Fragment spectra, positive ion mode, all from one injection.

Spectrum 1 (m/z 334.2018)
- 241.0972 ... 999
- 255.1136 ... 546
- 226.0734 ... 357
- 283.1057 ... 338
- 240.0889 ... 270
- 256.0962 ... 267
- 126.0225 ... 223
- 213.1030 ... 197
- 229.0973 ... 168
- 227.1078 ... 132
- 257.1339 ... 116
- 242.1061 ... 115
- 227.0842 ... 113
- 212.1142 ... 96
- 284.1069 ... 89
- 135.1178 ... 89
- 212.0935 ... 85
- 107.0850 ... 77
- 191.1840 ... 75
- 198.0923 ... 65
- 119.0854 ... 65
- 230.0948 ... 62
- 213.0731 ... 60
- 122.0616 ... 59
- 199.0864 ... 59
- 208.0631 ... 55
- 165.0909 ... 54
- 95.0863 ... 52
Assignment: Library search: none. No formula scored well. Low-mass fragments fit 135.1178 C10H15+, 119.0854 C9H11+, 95.0863 C7H11+. It comes off at 3.8 min.

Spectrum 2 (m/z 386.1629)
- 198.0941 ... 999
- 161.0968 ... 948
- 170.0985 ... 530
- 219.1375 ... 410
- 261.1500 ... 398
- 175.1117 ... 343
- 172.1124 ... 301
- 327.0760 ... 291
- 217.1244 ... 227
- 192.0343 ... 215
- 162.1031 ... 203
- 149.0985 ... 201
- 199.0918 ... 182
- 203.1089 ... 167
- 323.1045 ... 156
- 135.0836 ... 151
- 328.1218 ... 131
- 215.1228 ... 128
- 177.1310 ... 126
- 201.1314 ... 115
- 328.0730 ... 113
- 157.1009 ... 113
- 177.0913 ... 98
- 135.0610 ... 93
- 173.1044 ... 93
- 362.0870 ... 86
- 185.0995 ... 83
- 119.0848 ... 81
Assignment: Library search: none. No formula scored well. Low-mass fragments fit 172.1124 C12H14N+. It comes off at 3.2 min.

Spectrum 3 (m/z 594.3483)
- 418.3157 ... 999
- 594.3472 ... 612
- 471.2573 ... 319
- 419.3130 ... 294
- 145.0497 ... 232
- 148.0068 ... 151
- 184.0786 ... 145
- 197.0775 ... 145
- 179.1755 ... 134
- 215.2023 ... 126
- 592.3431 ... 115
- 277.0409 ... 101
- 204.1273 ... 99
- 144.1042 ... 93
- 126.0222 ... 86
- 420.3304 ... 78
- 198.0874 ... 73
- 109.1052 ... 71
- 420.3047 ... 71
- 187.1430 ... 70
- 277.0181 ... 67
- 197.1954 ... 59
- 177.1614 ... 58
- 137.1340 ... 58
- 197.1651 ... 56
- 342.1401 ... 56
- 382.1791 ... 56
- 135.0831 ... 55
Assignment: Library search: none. No formula scored well. Mass differences fit C6H8O6 to 418.3157. It comes off at 3.8 min.

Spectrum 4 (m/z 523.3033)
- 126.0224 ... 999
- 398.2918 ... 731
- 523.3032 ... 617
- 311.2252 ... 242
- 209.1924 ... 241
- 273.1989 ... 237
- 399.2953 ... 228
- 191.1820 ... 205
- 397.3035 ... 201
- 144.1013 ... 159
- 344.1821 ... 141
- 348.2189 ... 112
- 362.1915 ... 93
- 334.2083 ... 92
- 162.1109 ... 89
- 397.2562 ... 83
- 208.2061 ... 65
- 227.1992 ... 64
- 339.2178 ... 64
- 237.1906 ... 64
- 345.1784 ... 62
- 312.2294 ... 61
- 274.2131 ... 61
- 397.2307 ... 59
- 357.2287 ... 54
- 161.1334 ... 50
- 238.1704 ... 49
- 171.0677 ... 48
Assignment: Ion formula C30H44NaO6+; adduct and structure open. Another ion of the same compound would help confirm this. Some main peaks are unassigned, so the spectrum may be mixed. It comes off at 4.1 min.

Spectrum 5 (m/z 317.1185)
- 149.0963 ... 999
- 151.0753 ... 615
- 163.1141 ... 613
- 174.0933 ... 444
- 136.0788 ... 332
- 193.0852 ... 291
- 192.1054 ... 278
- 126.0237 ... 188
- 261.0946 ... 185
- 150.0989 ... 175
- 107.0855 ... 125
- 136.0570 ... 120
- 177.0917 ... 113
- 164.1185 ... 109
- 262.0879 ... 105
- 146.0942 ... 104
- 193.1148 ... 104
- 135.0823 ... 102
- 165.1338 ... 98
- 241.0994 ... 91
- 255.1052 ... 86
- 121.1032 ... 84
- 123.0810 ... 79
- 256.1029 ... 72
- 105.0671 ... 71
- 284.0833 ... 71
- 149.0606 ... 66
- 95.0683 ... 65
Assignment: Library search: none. No formula scored well. Low-mass fragments fit 107.0855 C8H11+. It comes off at 3.1 min.

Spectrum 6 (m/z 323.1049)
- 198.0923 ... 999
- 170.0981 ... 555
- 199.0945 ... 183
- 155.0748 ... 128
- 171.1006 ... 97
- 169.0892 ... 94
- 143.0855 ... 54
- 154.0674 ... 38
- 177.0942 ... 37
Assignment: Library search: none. Candidate ion formulas, none certain: C15H19N2O4S+ (97% of fragment height); C15H16FN2O5+ (98% of fragment height). If right, neutral C15H18N2O4S, [M+H]+. Assuming C15H19N2O4S+: fragments: 198.0923 C13H12NO+, 170.0981 C9H16NS+, 143.0855 C11H11+. It comes off at 4.0 min.

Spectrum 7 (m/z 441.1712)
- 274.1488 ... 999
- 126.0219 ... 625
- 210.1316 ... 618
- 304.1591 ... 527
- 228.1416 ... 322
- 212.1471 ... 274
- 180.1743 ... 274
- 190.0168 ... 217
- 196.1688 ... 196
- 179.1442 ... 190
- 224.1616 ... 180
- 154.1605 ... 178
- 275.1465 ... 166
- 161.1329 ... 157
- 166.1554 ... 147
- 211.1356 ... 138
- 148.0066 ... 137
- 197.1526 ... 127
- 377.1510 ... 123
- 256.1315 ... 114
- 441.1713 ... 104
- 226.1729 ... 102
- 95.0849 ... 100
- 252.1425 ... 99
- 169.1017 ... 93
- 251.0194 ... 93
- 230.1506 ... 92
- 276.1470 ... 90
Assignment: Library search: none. No formula scored well. Low-mass fragments fit 169.1017 C13H13+, 161.1329 C12H17+. It comes off at 3.6 min.

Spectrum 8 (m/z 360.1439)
- 175.0770 ... 999 <C8H15O2S+>
- 175.1107 ... 334 <C12H15O+>
- 149.1001 ... 273 <C7H17OS+>
- 193.1220 ... 261 <C12H17O2+>
- 191.1443 ... 218
- 233.1164 ... 211 <C14H17O3+>
- 179.0718 ... 168 <C7H15O3S+>
- 189.1315 ... 149 <C10H21OS+>
- 219.1429 ... 149 <C11H23O2S+>
- 176.0783 ... 144
- 135.0835 ... 128 <C6H15OS+>
- 191.1093 ... 117 <C9H19O2S+>
- 147.0838 ... 107 <C7H15OS+>
- 192.1080 ... 100
- 205.1271 ... 93 <C10H21O2S+>
- 234.1322 ... 90
- 235.1290 ... 80
- 133.0686 ... 77 <C6H13OS+>
- 199.1073 ... 75
- 161.1008 ... 68 <C8H17OS+>
- 135.0589 ... 67
- 162.1061 ... 63
- 177.0952 ... 63 <C8H17O2S+>
- 145.1027 ... 63
- 163.1504 ... 59
- 123.0826 ... 57
- 163.1142 ... 56 <C8H19OS+>
- 173.1367 ... 56 <C10H21S+>
Assignment: Ion formula probably C16H26NO6S+. This scan alone may not settle the call. Estimated probability 0.84. It comes off at 3.7 min.

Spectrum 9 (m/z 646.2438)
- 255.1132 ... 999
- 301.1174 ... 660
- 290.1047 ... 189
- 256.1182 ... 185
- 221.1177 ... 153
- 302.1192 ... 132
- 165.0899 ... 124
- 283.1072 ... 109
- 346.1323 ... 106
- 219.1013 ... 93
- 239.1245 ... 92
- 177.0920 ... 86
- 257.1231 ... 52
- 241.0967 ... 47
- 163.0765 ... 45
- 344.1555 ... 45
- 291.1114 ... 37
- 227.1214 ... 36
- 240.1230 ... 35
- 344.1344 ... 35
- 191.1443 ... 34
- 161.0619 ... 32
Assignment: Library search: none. Candidate ion formulas, none certain: C27H40N3O15+ (100% of fragment height). It comes off at 3.5 min.

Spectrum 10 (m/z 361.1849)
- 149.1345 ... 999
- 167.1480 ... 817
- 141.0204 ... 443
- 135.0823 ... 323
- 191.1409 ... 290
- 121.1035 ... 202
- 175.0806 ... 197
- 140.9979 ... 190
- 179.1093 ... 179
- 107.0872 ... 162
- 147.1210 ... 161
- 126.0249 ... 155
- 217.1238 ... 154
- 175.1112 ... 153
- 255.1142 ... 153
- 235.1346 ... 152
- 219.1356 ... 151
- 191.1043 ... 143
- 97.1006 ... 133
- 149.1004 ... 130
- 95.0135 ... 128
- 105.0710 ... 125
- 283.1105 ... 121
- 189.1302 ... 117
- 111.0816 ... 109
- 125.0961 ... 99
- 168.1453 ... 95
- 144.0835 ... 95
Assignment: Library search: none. No formula scored well. Low-mass fragments fit 111.0816 C7H11O+, 97.1006 C7H13+, 95.0135 C5H3O2+. It comes off at 3.8 min.

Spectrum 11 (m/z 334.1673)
- 288.1639 ... 999 <C14H26NO3S+ (CH2O2 lost)>
- 241.0992 ... 409
- 238.1800 ... 377 <C14H24NO2+ (CH4O3S lost)>
- 140.0723 ... 364
- 274.1475 ... 320 <C13H24NO3S+ (C2H4O2 lost)>
- 192.1770 ... 315
- 180.1740 ... 310 <C12H22N+>
- 270.1519 ... 260 <C14H24NO2S+ (CH2O2 + H2O lost)>
- 212.1627 ... 254 <C12H22NO2+>
- 120.9967 ... 241 <C3H5O3S+>
- 154.1586 ... 219 <C10H20N+>
- 224.1485 ... 191
- 137.1329 ... 186 <C10H17+>
- 239.1834 ... 182
- 255.1168 ... 176
- 240.1948 ... 175 <C14H26NO2+ (CH2O3S lost)>
- 194.1906 ... 163 <C13H24N+>
- 289.1660 ... 153
- 210.1332 ... 140 <C8H20NO5+>
- 283.1047 ... 131
- 214.1766 ... 128
- 172.1727 ... 126
- 226.0719 ... 122 <C7H16NO5S+>
- 228.1386 ... 122 <C15H18NO+>
- 168.1767 ... 114
- 114.0552 ... 112 <C5H8NO2+>
- 226.1620 ... 99 <C13H24NS+>
- 179.1453 ... 97
Assignment: Ion formula probably C15H28NO5S+. Estimated probability 0.64. It comes off at 3.8 min.

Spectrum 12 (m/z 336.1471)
- 147.1184 ... 999 <C8H19S+>
- 193.1235 ... 683
- 126.0216 ... 549 <C2H8NO3S+>
- 175.1138 ... 503 <C9H19OS+>
- 165.1307 ... 454
- 148.1242 ... 326
- 119.0885 ... 269 <C6H15S+>
- 107.0871 ... 212
- 109.0675 ... 197
- 121.1001 ... 188 <C9H13+>
- 137.1329 ... 187 <C10H17+>
- 157.0994 ... 137 <C12H13+>
- 175.0890 ... 126
- 122.1011 ... 125
- 151.1145 ... 123
- 123.1204 ... 122
- 165.0918 ... 118 <C10H13O2+>
- 162.0508 ... 117
- 108.0091 ... 116
- 271.1167 ... 99 <C13H19O6+ (CH7NS lost)>
- 147.0625 ... 94
- 163.1146 ... 94 <C8H19OS+>
- 229.1009 ... 92
- 95.0528 ... 89
- 193.0909 ... 81
- 272.0934 ... 80 <C12H18NO4S+ (C2H8O2 lost)>
- 292.1444 ... 80
- 131.0820 ... 78
Assignment: Ion formula probably C14H26NO6S+. Estimated probability 0.70. It comes off at 3.4 min.

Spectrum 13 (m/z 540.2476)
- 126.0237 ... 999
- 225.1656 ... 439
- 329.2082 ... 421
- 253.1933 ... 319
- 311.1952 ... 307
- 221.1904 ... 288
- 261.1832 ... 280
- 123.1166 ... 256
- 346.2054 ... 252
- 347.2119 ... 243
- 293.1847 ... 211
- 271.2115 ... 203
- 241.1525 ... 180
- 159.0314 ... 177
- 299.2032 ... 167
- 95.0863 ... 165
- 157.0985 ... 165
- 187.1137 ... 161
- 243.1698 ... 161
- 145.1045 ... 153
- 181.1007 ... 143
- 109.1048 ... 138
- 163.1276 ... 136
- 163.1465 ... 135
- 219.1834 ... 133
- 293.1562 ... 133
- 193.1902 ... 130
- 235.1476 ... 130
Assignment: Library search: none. No formula scored well. Low-mass fragments fit 123.1166 C9H15+, 95.0863 C7H11+. It comes off at 3.9 min.

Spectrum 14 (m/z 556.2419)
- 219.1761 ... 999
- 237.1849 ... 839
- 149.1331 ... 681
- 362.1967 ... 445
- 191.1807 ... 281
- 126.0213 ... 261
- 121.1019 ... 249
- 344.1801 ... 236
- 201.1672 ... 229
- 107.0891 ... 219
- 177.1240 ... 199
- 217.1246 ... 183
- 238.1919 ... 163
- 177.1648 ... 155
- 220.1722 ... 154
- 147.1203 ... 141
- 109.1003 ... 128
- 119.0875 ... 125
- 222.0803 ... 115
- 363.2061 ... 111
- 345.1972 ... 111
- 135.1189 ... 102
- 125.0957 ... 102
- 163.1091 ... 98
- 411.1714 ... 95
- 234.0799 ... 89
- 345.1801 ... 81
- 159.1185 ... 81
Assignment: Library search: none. No formula scored well. Low-mass fragments fit 149.1331 C11H17+, 121.1019 C9H13+. It comes off at 3.4 min.

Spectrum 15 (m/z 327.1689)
- 217.0987 ... 999
- 171.0925 ... 288 <C11H11N2+>
- 142.0688 ... 143
- 233.0408 ... 138
- 172.0981 ... 103
- 160.0769 ... 89 <C10H10NO+>
- 159.0864 ... 85
- 160.0554 ... 79
- 218.0997 ... 78
- 131.0830 ... 73
- 153.0767 ... 64
- 152.0619 ... 58
- 199.0904 ... 55
- 251.0464 ... 52
- 177.1204 ... 50
- 202.1167 ... 46
- 109.0613 ... 45 <C2H9N2O3+>
- 95.0507 ... 44
- 109.0816 ... 42
- 143.0883 ... 41
- 229.0918 ... 39
- 165.0691 ... 38
- 259.9938 ... 36
- 165.0395 ... 35
- 165.0983 ... 35
- 146.1008 ... 34
- 252.0210 ... 34
- 262.1087 ... 34
Assignment: Ion formula probably C19H23N2O3+. Another ion of the same compound would help confirm this. Estimated probability 0.61. It comes off at 3.7 min.

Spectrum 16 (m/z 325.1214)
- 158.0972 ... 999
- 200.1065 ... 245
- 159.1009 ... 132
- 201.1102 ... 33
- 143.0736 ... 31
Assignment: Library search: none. Candidate ion formulas, none certain: C15H21N2O4S+ (100% of fragment height). It comes off at 3.8 min.

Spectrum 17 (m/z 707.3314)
- 415.3179 ... 999 <C27H43O3+>
- 397.3053 ... 429
- 416.3240 ... 274
- 379.2985 ... 225 <C27H39O+>
- 253.1972 ... 219 <C16H29S+>
- 591.3535 ... 169 <C30H55O9S+>
- 398.3161 ... 119
- 573.3378 ... 85
- 159.1030 ... 80
- 361.2818 ... 80
- 253.1669 ... 62
- 555.3346 ... 56
- 592.3485 ... 56
- 397.2423 ... 55
- 574.3469 ... 55
- 417.3315 ... 54 <C27H45O3+>
- 215.1808 ... 53
- 315.1288 ... 51 <C11H23O10+>
- 281.2198 ... 50
- 255.2071 ... 45
- 433.3175 ... 42 <C23H45O7+>
- 367.3034 ... 41 <C23H43OS+>
- 380.3052 ... 40
- 111.0813 ... 39
- 229.1933 ... 38
- 239.0565 ... 37
- 254.2047 ... 37
- 323.2781 ... 37
Assignment: Ion formula probably C33H55O14S+. Another ion of the same compound would help confirm this. Estimated probability 0.73. It comes off at 4.1 min.

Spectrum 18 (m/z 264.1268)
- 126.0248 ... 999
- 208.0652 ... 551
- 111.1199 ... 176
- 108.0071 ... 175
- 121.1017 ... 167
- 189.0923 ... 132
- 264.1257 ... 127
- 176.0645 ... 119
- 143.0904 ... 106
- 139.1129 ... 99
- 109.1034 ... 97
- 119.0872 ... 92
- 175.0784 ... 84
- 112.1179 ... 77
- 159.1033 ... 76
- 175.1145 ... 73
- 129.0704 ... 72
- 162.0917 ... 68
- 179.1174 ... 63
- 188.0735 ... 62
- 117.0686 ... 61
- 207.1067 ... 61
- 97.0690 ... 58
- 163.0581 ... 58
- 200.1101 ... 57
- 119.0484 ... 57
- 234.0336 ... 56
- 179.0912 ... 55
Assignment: Ion formula probably C11H22NO4S+. It comes off at 3.4 min.

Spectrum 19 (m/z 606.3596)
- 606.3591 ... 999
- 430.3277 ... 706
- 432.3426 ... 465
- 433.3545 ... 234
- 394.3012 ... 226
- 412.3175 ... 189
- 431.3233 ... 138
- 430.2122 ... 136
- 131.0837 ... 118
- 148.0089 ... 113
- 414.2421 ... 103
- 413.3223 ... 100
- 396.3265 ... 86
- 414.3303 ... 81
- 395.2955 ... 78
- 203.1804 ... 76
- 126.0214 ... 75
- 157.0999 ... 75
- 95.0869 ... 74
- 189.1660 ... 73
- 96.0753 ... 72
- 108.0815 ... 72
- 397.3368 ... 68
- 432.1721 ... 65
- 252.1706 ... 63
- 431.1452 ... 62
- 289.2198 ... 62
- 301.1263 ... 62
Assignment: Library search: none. No formula scored well. Mass differences fit C6H8O6 to 430.3277. Low-mass fragments fit 108.0815 C7H10N+, 95.0869 C7H11+. It comes off at 3.9 min.

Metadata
Source given for the study: animalia
Instrument: maXis
Preparation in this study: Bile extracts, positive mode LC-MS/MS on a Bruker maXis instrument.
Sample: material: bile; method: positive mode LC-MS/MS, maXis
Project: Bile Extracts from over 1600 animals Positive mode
